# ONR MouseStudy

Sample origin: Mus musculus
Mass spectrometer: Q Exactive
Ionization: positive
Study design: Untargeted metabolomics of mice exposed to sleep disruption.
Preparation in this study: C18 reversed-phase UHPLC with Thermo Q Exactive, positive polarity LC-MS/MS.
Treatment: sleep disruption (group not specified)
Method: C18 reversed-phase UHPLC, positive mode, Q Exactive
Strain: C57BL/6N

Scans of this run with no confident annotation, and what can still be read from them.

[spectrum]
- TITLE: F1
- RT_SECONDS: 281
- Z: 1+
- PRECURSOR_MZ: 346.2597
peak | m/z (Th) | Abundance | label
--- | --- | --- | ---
1 | 55.0547 | 20 | C4H7+
2 | 67.0546 | 42 | C5H7+
3 | 69.0702 | 23 | C5H9+
4 | 79.0544 | 21 | C6H7+
5 | 81.0700 | 50 | C6H9+
6 | 83.0856 | 28 | C6H11+
7 | 93.0699 | 33 | C7H9+
8 | 95.0855 | 61 | C7H11+
9 | 97.1012 | 40 | C7H13+
10 | 107.0855 | 41 | C8H11+
11 | 109.1012 | 78 | C8H13+
12 | 119.0855 | 23 | C9H11+
13 | 121.1012 | 38 | 
14 | 125.0961 | 54 | C8H13O+
15 | 133.1012 | 34 | 
16 | 139.1117 | 36 | C9H15O+
17 | 151.1118 | 22 | C10H15O+
18 | 173.1167 | 19 | C9H17O3+
19 | 189.1120 | 52 | C9H17O4+
20 | 203.1069 | 35 | 
21 | 247.2054 | 26 | C17H27O+ loss of CH9NO4
22 | 265.2160 | 51 | C17H29O2+ loss of CH7NO3
23 | 269.1896 | 23 | 
24 | 275.2000 | 22 | C18H27O2+ loss of H9NO3
25 | 287.2000 | 100 | 
26 | 293.2106 | 47 | C18H29O3+ loss of 2 H2O + NH3
27 | 315.1946 | 36 | 
28 | 329.1736 | 31 | 
Assignment: C18H36NO5+; most likely C18H32O5 as [M+NH4]+. No structure assigned. This scan alone may not settle the call.

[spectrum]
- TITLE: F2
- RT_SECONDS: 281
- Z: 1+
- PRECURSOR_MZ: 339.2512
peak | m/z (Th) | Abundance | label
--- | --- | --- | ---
1 | 67.0546 | 5 | C5H7+
2 | 71.0859 | 11 | C5H11+
3 | 79.0544 | 5 | C6H7+
4 | 81.0337 | 6 | C5H5O+
5 | 81.0701 | 9 | C6H9+
6 | 93.0700 | 7 | C7H9+
7 | 95.0856 | 10 | C7H11+
8 | 99.0805 | 11 | C6H11O+
9 | 105.0699 | 6 | C8H9+
10 | 107.0856 | 7 | C8H11+
11 | 109.1013 | 11 | C8H13+
12 | 121.1013 | 6 | 
13 | 131.0856 | 5 | C10H11+
14 | 133.1013 | 6 | 
15 | 135.1168 | 5 | C10H15+
16 | 137.0595 | 5 | C8H9O2+
17 | 147.1169 | 5 | C11H15+
18 | 151.1119 | 6 | C10H15O+
19 | 171.1166 | 5 | C13H15+
20 | 175.1118 | 17 | C12H15O+
21 | 177.1276 | 6 | C12H17O+
22 | 211.0943 | 5 | 
23 | 257.1899 | 8 | C18H25O+ loss of C2H10O3
24 | 275.2002 | 6 | C18H27O2+ loss of C2H8O2
25 | 303.1947 | 6 | 
26 | 305.1742 | 19 | 
27 | 321.2059 | 9 | 
28 | 339.2508 | 100 | C20H35O4+ precursor
Assignment: Composition C20H35O4+; not identified further. This scan alone may not settle the call.
Possible structures for C20H34O4 [M+H]+ (probability): aphidicolin, CC1(CO)C(O)CCC2(C)C1CCC1CC3CC12CCC3(O)CO: 0.12 | other: 0.88

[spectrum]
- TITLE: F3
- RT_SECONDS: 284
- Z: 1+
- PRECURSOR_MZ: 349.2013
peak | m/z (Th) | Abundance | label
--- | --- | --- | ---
1 | 55.0548 | 10 | C4H7+
2 | 67.0546 | 10 | C5H7+
3 | 81.0701 | 13 | C6H9+
4 | 83.0857 | 13 | C6H11+
5 | 93.0700 | 10 | C7H9+
6 | 95.0856 | 15 | C7H11+
7 | 97.1012 | 20 | C7H13+
8 | 107.0856 | 18 | C8H11+
9 | 109.1012 | 16 | C8H13+
10 | 119.0855 | 11 | C9H11+
11 | 121.1011 | 10 | 
12 | 125.0961 | 60 | C8H13O+
13 | 133.1013 | 10 | 
14 | 137.0963 | 10 | C9H13O+
15 | 159.1169 | 10 | C12H15+
16 | 171.1016 | 12 | C9H15O3+
17 | 171.1169 | 13 | C13H15+
18 | 189.1122 | 57 | C9H17O4+
19 | 241.1953 | 10 | 
20 | 257.1898 | 38 | C18H25O+ loss of H5NaO4
21 | 269.1897 | 18 | C17H26NaO+ loss of CH4O4
22 | 275.1251 | 10 | C14H20NaO4+ loss of C4H10O
23 | 285.1841 | 24 | C17H26NaO2+ loss of CH2O2 + H2O
24 | 287.1998 | 12 | C17H28NaO2+ loss of CH2O3
25 | 303.1944 | 17 | C17H28NaO3+ loss of CH2O2
26 | 315.1936 | 16 | 
27 | 331.1901 | 22 | C18H28NaO4+ loss of H2O
28 | 349.1996 | 100 | C18H30NaO5+ precursor
Assignment: Tentative composition C18H30NaO5+.

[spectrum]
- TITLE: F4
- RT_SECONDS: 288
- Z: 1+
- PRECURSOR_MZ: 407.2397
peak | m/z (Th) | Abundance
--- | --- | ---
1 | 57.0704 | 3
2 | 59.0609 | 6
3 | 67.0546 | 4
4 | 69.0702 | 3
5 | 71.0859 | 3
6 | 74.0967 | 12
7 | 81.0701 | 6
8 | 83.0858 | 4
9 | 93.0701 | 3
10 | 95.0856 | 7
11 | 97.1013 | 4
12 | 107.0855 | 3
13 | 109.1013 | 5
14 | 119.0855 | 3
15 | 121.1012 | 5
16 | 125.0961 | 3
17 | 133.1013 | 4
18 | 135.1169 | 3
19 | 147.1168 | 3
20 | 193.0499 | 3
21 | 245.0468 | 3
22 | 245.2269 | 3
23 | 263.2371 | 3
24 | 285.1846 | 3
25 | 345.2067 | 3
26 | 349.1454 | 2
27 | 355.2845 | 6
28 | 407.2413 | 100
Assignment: Fragments with one fitting formula: 147.1168 C11H15+, 135.1169 C10H15+, 119.0855 C9H11+, 109.1013 C8H13+, 107.0855 C8H11+, 97.1013 C7H13+, 95.0856 C7H11+, 93.0701 C7H9+, 83.0858 C6H11+, 81.0701 C6H9+, 74.0967 C4H12N+, 71.0859 C5H11+, 69.0702 C5H9+, 67.0546 C5H7+, 59.0609 C2H7N2+, 57.0704 C4H9+.

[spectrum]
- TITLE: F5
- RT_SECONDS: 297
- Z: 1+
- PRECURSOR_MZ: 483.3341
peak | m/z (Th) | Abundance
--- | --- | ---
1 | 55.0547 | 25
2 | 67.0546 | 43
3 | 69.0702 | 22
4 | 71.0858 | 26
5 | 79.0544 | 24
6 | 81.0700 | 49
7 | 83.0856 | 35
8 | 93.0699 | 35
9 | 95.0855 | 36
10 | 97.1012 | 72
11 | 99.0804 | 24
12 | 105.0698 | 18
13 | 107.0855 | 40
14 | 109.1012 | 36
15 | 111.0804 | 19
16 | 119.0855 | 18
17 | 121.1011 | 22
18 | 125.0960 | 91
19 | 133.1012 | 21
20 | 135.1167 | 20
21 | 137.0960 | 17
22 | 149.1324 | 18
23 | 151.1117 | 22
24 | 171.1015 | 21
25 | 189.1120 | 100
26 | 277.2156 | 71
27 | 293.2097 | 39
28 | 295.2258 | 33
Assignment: Fragments with one fitting formula: 149.1324 C11H17+, 135.1167 C10H15+, 119.0855 C9H11+, 109.1012 C8H13+, 107.0855 C8H11+, 105.0698 C8H9+, 97.1012 C7H13+, 95.0855 C7H11+, 93.0699 C7H9+, 83.0856 C6H11+, 81.0700 C6H9+, 79.0544 C6H7+, 71.0858 C5H11+, 69.0702 C5H9+, 67.0546 C5H7+, 55.0547 C4H7+. Tentative formulas, best first: C27H47O7+ (100% of fragment height).
